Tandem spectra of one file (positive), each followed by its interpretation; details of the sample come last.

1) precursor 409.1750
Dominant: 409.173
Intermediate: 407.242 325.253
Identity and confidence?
Best ion formula, uncertain: C21H26N2NaO5+. This ion alone may not settle the call. RT 4.0 min.

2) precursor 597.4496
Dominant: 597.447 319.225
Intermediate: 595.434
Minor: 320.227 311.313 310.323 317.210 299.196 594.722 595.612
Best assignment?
Assigned ions: 319.225 C18H32NaO3+, 317.210 C20H29O3+. Likely formula C36H62O5 ([M+Na]+, ion C36H62NaO5+). Estimated probability 0.89. RT 8.4 min.
Possible structures for C36H62O5 [M+Na]+ (probability): 7% CCC=CCC=CCC(O)CCCCCCCCC(=O)OC(CC=CCC=CCC)CCCCCCCCC(=O)O; 4% CCC=CCCC(O)CC=CCCCCCCCC(=O)OC(CC=CCCCCCCCC(=O)O)CCC=CCC; 3% CCCCCC1OC1CC=CCCCCCCCC(=O)OC(=O)CCCCCCCC=CCC1OC1CCCCC (in silico); 86% not listed

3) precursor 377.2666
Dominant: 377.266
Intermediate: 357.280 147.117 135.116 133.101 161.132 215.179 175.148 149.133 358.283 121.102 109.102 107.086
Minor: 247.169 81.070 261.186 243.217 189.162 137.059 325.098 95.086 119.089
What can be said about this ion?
Fragments with one fitting formula: 161.132 C12H17+, 149.133 C11H17+, 147.117 C11H15+, 121.102 C9H13+, 109.102 C8H13+, 107.086 C8H11+, 95.086 C7H11+, 81.070 C6H9+. RT 4.3 min.

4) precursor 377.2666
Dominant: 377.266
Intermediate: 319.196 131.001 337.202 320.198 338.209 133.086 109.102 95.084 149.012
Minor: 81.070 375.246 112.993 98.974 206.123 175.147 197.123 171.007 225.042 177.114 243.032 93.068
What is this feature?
Best ion formula, uncertain: C21H38NaO4+. This scan alone may not settle the call. RT 6.0 min.

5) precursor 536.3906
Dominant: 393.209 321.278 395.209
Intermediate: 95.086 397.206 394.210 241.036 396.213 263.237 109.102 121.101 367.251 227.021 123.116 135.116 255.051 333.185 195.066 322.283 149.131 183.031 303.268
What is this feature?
Fragments with one fitting formula: 123.116 C9H15+, 121.101 C9H13+, 109.102 C8H13+, 95.086 C7H11+. RT 6.0 min.

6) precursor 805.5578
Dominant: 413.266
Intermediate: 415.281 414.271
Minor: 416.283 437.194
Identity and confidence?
Tentatively CC(CCC(=O)O)C1CCC2C3C(O)CC4CC(OC(=O)CCC(C)C5CCC6C7C(O)CC8CC(O)CCC8(C)C7CC(O)C56C)CCC4(C)C3CCC12C or a related isomer (C48H78O8, [M+Na]+). This ion alone may not settle the call. Estimated probability 0.51. RT 4.3 min.

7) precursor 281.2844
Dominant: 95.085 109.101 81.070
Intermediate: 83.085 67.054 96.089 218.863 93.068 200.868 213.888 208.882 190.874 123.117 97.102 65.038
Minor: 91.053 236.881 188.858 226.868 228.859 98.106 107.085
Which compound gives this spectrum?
Fragments: 109.101 C8H13+, 95.085 C7H11+. Likely formula C19H36O ([M+H]+, ion C19H37O+). Estimated probability 0.70. RT 6.1 min.

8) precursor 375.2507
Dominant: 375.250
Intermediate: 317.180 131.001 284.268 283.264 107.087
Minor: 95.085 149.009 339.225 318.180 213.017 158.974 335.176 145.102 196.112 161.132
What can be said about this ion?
Ion formula C21H36NaO4+; adduct and structure open. This ion alone may not settle the call. RT 5.6 min.

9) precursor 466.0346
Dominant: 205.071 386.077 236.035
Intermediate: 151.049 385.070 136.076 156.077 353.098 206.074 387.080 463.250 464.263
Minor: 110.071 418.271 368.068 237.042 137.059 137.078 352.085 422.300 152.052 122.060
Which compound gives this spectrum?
Neutral losses: SO3 to 386.077. Fragment formulas: 205.071 C8H13O6+, 156.077 C6H10N3O2+, 151.049 C7H7N2O2+, 110.071 C5H8N3+. Likely formula C16H14F3N3O6S2 ([M+H]+, ion C16H15F3N3O6S2+). Estimated probability 0.72. RT 2.8 min.

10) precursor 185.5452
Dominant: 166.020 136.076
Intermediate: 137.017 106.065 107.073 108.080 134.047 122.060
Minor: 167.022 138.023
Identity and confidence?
No confident match or formula. RT 2.8 min.

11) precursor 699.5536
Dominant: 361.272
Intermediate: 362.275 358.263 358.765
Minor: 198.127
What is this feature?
Best ion formula, uncertain: C42H76NaO6+. Estimated probability 0.58. RT 5.9 min.

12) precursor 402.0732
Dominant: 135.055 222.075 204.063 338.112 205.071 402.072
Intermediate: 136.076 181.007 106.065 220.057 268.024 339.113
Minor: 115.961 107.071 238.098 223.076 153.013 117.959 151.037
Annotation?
Fragments: 222.075 C12H13FNS+, 204.063 C9H9F3NO+, 135.055 C7H7N2O+. Likely Cc1c(OCC(F)(F)F)ccnc1CS(=O)(=O)c1nc2ccc(O)cc2[nH]1 (C16H14F3N3O4S, [M+H]+). Estimated probability 0.71. RT 2.9 min.
Possible structures for C16H14F3N3O4S [M+H]+ (probability): 71% Cc1c(OCC(F)(F)F)ccnc1CS(=O)(=O)c1nc2ccc(O)cc2[nH]1; 4% Cc1c(OCC(F)(F)F)cc[n+]([O-])c1CS(=O)(=O)c1nc2ccccc2[nH]1; 25% not listed

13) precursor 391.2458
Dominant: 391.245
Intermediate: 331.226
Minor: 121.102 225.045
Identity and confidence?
Best ion formula, uncertain: C21H36NaO5+. Estimated probability 0.52. RT 5.4 min.

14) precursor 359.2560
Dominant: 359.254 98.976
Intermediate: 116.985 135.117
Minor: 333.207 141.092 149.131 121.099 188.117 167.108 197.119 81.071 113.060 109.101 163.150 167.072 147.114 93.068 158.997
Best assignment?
Fragments with one fitting formula: 135.117 C10H15+, 109.101 C8H13+. RT 5.7 min.

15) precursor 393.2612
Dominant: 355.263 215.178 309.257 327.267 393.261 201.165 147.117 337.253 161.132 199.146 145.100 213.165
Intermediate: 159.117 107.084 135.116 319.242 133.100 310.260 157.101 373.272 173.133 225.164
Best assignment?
Fragments with one fitting formula: 173.133 C13H17+, 159.117 C12H15+, 157.101 C12H13+, 147.117 C11H15+. RT 3.8 min.

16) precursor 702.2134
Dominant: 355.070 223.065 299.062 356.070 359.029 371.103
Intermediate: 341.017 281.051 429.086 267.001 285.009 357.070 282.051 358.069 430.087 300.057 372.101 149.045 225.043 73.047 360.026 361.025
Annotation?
Fragments with one fitting formula: 149.045 C5H9O5+. RT 8.2 min.

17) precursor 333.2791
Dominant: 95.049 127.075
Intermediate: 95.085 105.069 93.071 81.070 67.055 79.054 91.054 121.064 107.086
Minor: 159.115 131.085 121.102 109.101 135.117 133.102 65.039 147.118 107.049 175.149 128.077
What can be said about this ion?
Fragments: 127.075 C7H11O2+, 105.069 C8H9+, 95.085 C7H11+, 95.049 C6H7O+. Likely formula C22H36O2 ([M+H]+, ion C22H37O2+). Estimated probability 0.84. RT 6.3 min.
Possible structures for C22H36O2 [M+H]+ (probability): 20% Ganaxolone, CC(=O)C1CCC2C3CCC4CC(C)(O)CCC4(C)C3CCC12C; 80% not listed

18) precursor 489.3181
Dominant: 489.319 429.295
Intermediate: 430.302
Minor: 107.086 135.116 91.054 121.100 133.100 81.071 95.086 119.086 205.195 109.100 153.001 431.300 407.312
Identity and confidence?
Best ion formula, uncertain: C27H46NaO6+. This scan alone may not settle the call. RT 7.7 min.

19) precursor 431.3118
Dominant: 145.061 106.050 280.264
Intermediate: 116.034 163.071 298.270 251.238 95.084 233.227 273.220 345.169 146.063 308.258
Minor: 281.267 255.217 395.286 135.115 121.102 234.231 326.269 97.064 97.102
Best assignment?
Peaks explained: 145.061 C5H9N2O3+, 116.034 C4H6NO3+, 106.050 C3H8NO3+. Tentatively N-3-hydroxy-13-methyl-hexadecanoyl glycyl-serine, CC(C)CCCCCCCCCCCC(O)CC(=O)NCC(=O)NC(CO)C(=O)O or a related isomer (C22H42N2O6, [M+H]+). Class: Carboxylic acids and derivatives. Estimated probability 0.64. RT 4.9 min.
Possible structures for C22H42N2O6 [M+H]+ (probability): 64% N-3-hydroxy-13-methyl-hexadecanoyl glycyl-serine, CC(C)CCCCCCCCCCCC(O)CC(=O)NCC(=O)NC(CO)C(=O)O; 4% CCCCCCCCCCCCCCC(O)CC(=O)NCC(=O)NC(CO)C(=O)O (in silico); 32% not listed

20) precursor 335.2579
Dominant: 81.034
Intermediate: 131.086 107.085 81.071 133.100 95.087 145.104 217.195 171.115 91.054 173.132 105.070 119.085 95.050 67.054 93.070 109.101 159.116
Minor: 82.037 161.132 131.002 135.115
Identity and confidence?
Main product ions: 131.086 C10H11+, 107.085 C8H11+, 81.034 C5H5O+. Likely formula C21H34O3 ([M+H]+, ion C21H35O3+). Estimated probability 0.71. RT 4.6 min.
